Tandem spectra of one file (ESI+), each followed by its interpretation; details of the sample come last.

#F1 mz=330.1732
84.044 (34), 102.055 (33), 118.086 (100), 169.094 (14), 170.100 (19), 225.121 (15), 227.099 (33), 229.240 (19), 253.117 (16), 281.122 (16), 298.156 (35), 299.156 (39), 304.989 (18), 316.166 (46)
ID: Fragments with one fitting formula: 118.086 C5H12NO2+, 102.055 C4H8NO2+, 84.044 C4H6NO+. Candidate ion formulas, none certain: C16H28NO4S+ 0.27. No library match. Retention time: 180 s.

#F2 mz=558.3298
116.070 (9, C5H10NO2+), 142.091 (9), 166.089 (8), 167.117 (15, C9H15N2O+), 176.106 (8, C11H14NO+), 195.106 (9, C5H15N4O4+), 230.118 (11, C14H16NO2+), 239.116 (10, C15H15N2O+), 263.139 (77, C14H19N2O3+), 264.154 (12, C10H22N3O5+), 296.200 (9, C20H26NO+), 360.193 (100, C19H26N3O4+), 361.197 (10), 423.713 (14)
ID: Tentatively CC(C)C(N)C(=O)NC(C(=O)N1CCCC1C(=O)N1CCCC1C(=O)NC(Cc1ccccc1)C(=O)O)C(C)C or a related isomer (C29H43N5O6, [M+H]+). Likely class: Polypeptides. This scan alone may not settle the call. Retention time: 183 s.
Candidates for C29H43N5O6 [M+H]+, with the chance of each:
  CC(C)C(N)C(=O)NC(C(=O)N1CCCC1C(=O)N1CCCC1C(=O)NC(Cc1ccccc1)C(=O)O)C(C)C 0.62
  not listed 0.38

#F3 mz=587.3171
156.086 (11, C5H10N5O+), 195.150 (16, C11H19N2O+), 197.122 (11, C5H17N4O4+), 208.104 (13, C5H14N5O4+), 217.131 (16), 223.135 (15), 229.152 (12), 248.127 (11, C14H18NO3+), 286.179 (100, C18H24NO2+), 302.144 (19, C11H20N5O5+), 342.163 (17, C15H24N3O6+), 486.150 (11), 556.270 (12, C28H38N5O7+ (loss of CH5N)), 587.313 (88, C29H43N6O7+ precursor)
ID: Likely formula C29H42N6O7 ([M+H]+, ion C29H43N6O7+). This scan alone may not settle the call. Retention time: 184 s.

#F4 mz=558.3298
126.052 (10), 166.090 (7), 263.144 (59, C19H19O+), 264.136 (9), 266.116 (9, C17H16NO2+), 308.190 (10, C11H26N5O5+), 310.095 (8), 311.156 (13, C15H23N2O5+), 360.189 (100), 361.193 (18), 388.155 (9), 454.140 (8), 460.184 (11), 471.275 (8)
ID: Tentatively CC(C)C(N)C(=O)NC(C(=O)N1CCCC1C(=O)N1CCCC1C(=O)NC(Cc1ccccc1)C(=O)O)C(C)C or a related isomer (C29H43N5O6, [M+H]+). Likely class: Polypeptides. This scan alone may not settle the call. Retention time: 185 s.
Candidates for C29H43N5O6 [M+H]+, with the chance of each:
  CC(C)C(N)C(=O)NC(C(=O)N1CCCC1C(=O)N1CCCC1C(=O)NC(Cc1ccccc1)C(=O)O)C(C)C 0.62
  not listed 0.38

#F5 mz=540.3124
173.129 (20, C8H17N2O2+), 183.150 (12, C10H19N2O+), 200.142 (14, C14H18N+), 201.120 (14), 211.142 (15), 215.142 (28, C15H19O+), 226.120 (34), 316.178 (11), 340.161 (24), 427.255 (100, C25H35N2O4+), 428.259 (20), 429.263 (12), 431.745 (11), 453.239 (22, C26H33N2O5+ (loss of C3H9N3))
ID: Ion formula probably C29H42N5O5+. This ion alone may not settle the call. Retention time: 187 s.

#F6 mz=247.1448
100.076 (12, C5H10NO+), 120.081 (20, C8H10N+), 174.127 (41, C12H16N+ (loss of C2H3NO2)), 185.162 (11), 247.145 (100, C14H19N2O2+ precursor)
ID: Ion formula probably C14H19N2O2+. This scan alone may not settle the call. Retention time: 187 s.

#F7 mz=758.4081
183.110 (7, C4H15N4O4+), 199.109 (16), 217.128 (23, C8H17N4O3+), 227.103 (22), 229.116 (9), 245.128 (23, C14H17N2O2+), 247.128 (16), 344.182 (100), 345.188 (16), 362.206 (8), 415.242 (16), 588.315 (15), 659.333 (9), 758.402 (49)
ID: Likely formula C37H55N7O10 ([M+H]+, ion C37H56N7O10+). This scan alone may not settle the call. Retention time: 190 s.
Candidates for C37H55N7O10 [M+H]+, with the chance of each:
  CC(NC(=O)C(N)C(C)C)C(=O)N1CCCC1C(=O)NC(Cc1ccccc1)C(=O)N1CCCC1C(=O)NC(CCC(=O)O)C(=O)NC(C(=O)O)C(C)C (in silico) 0.18
  not listed 0.82

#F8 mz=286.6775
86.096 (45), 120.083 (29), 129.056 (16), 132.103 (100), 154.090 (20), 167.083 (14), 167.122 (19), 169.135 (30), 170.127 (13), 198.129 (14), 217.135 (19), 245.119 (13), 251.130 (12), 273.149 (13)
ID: Fragments with one fitting formula: 86.096 C5H12N+. No confident formula. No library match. Retention time: 204 s.

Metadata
Organism: Staphylococcus aureus
Mass spectrometer: maXis
Study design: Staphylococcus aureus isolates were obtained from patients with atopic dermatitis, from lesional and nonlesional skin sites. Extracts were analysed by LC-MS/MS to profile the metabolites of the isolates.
Preparation in this study: Extraction with 50/50 ethyl acetate/methanol, cleanup on Oasis HLB SPE cartridges (30 mg), LC-MS/MS on a maXis instrument.
Clinical group: atopic dermatitis
Material: bacterial isolate extract
Extract: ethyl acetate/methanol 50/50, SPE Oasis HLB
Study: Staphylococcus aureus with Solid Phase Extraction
